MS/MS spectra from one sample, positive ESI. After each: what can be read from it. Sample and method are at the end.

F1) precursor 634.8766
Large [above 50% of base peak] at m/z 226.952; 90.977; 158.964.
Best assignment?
Reads as inorganic or metal-containing ion. Estimated probability 0.80. Eluted at 13.3 min.

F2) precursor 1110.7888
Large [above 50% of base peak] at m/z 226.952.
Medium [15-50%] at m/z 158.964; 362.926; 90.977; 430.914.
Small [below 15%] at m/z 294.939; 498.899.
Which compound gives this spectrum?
Likely salt cluster ion: C16H12O28F6Na15+. Estimated probability 0.89. Eluted at 12.9 min.

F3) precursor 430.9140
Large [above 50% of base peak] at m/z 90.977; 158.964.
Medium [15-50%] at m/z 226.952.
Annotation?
Likely salt cluster ion: C6H6O12Na7+. Estimated probability 0.84. Eluted at 12.9 min.

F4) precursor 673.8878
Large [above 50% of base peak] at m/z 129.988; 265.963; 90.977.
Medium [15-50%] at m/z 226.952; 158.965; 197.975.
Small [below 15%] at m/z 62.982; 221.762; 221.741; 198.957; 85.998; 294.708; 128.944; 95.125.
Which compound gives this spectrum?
Reads as inorganic or metal-containing ion. Estimated probability 0.80. Eluted at 12.8 min.

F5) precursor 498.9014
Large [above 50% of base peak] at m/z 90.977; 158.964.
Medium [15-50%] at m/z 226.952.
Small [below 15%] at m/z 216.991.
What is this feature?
Likely salt cluster ion: C7H3O10F6Na6+. Estimated probability 0.96. Eluted at 13.5 min.

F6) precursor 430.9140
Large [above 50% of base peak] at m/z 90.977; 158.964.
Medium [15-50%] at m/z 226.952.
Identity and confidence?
Likely salt cluster ion: C6H6O12Na7+. Estimated probability 0.84. Eluted at 13.4 min.

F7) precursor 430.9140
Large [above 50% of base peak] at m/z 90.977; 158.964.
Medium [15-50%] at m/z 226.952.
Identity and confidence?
Likely salt cluster ion: C6H6O12Na7+. Estimated probability 0.84. Eluted at 13.3 min.

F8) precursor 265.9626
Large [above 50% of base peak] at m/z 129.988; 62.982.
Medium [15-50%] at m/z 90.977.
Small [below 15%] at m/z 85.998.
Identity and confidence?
Reads as inorganic or metal-containing ion. Estimated probability 0.80. Eluted at 13.4 min.

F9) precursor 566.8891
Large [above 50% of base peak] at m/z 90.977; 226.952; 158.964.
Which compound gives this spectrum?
Reads as inorganic or metal-containing ion. Estimated probability 0.80. Eluted at 13.3 min.

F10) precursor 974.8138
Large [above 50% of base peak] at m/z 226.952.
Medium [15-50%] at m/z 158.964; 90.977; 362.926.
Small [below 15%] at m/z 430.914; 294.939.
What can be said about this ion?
Likely salt cluster ion: C14H10O24F6Na13+. Estimated probability 0.88. Eluted at 13.1 min.

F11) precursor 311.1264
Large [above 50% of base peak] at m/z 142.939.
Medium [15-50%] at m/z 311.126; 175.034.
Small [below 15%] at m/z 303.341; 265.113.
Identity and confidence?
Formula candidates: C13H28O2PS2+, score 0.08. Eluted at 13.1 min.

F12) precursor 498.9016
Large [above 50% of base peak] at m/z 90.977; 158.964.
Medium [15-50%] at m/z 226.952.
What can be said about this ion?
Likely salt cluster ion: C7H3O10F6Na6+. Estimated probability 0.96. Eluted at 13.4 min.

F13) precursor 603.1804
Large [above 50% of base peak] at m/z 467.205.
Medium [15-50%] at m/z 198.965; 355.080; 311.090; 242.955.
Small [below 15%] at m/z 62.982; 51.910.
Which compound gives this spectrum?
Formula candidates: C22H36ClN2O15+, score 0.17. Eluted at 13.5 min.

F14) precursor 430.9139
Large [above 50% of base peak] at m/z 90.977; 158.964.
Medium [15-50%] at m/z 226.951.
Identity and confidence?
Likely salt cluster ion: C6H6O12Na7+. Estimated probability 0.84. Eluted at 13.1 min.

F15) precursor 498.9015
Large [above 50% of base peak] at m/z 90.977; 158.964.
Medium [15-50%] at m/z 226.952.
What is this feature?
Likely salt cluster ion: C7H3O10F6Na6+. Estimated probability 0.96. Eluted at 12.9 min.

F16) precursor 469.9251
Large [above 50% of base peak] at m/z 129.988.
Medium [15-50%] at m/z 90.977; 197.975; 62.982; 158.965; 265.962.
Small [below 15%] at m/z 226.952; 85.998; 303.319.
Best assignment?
Reads as inorganic or metal-containing ion. Estimated probability 0.80. Eluted at 13.4 min.

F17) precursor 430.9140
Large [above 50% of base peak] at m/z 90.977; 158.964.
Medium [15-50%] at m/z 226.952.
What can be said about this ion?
Likely salt cluster ion: C6H6O12Na7+. Estimated probability 0.84. Eluted at 13.5 min.

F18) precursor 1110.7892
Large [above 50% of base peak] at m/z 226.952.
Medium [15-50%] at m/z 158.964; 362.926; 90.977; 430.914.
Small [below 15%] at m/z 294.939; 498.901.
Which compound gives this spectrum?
Likely salt cluster ion: C16H12O28F6Na15+. Estimated probability 0.89. Eluted at 13.4 min.

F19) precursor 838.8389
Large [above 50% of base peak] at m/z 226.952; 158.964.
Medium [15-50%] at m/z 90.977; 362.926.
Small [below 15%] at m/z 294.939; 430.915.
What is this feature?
Likely salt cluster ion: C12H8O20F6Na11+. A better scan would help confirm this. Estimated probability 0.88. Eluted at 13.2 min.

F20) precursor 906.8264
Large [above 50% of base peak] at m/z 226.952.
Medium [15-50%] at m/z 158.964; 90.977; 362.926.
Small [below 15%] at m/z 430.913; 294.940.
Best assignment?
Likely salt cluster ion: C13H9O22F6Na12+. A better scan would help confirm this. Estimated probability 0.70. Eluted at 13.0 min.

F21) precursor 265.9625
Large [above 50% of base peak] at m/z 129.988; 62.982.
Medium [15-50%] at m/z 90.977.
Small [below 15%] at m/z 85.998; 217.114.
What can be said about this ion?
Reads as inorganic or metal-containing ion. Estimated probability 0.80. Eluted at 13.1 min.

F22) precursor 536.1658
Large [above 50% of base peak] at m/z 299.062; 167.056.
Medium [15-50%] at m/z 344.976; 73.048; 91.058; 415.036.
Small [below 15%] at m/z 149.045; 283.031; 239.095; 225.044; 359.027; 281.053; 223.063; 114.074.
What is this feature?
Reads as siloxane background ion. Estimated probability 0.95. Eluted at 13.1 min.

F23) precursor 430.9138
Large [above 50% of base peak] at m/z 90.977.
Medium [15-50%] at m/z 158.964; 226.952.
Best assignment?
Likely salt cluster ion: C6H6O12Na7+. Estimated probability 0.84. Eluted at 13.0 min.

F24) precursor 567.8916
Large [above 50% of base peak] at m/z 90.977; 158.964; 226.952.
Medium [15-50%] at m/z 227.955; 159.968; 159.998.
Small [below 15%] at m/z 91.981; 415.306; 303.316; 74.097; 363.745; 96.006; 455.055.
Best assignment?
Reads as inorganic or metal-containing ion. Estimated probability 0.80. Eluted at 13.2 min.

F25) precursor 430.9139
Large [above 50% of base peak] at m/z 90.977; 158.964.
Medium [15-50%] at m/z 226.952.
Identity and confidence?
Likely salt cluster ion: C6H6O12Na7+. Estimated probability 0.84. Eluted at 13.2 min.

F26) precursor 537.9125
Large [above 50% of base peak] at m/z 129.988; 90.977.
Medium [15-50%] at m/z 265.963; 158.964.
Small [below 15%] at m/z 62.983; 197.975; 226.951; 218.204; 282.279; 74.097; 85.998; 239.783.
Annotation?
Reads as inorganic or metal-containing ion. Estimated probability 0.80. Eluted at 13.2 min.

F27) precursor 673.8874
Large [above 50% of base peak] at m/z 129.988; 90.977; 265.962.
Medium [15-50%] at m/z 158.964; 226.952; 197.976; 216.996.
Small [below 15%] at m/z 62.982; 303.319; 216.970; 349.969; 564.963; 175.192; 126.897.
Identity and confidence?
Reads as inorganic or metal-containing ion. Estimated probability 0.80. Eluted at 13.2 min.

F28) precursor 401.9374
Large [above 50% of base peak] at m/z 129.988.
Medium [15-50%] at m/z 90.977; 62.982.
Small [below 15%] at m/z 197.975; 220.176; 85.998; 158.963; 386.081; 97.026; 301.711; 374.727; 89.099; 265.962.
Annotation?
Reads as inorganic or metal-containing ion. Estimated probability 0.80. Eluted at 13.5 min.

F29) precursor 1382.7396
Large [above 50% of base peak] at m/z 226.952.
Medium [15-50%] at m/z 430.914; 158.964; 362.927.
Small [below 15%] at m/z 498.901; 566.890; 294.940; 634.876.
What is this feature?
Likely salt cluster ion: C20O20F30Na11+. Estimated probability 0.69. Eluted at 12.9 min.

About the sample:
Mass spectrometer: Q Exactive HF
Preparation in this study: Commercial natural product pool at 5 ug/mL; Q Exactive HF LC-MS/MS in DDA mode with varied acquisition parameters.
Dose: 5 ug/mL
Material: commercial natural products pool
Method: DDA, monoisotopic selection on
Dataset: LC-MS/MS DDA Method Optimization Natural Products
Keywords: Natural compounds, Parameters, DDA
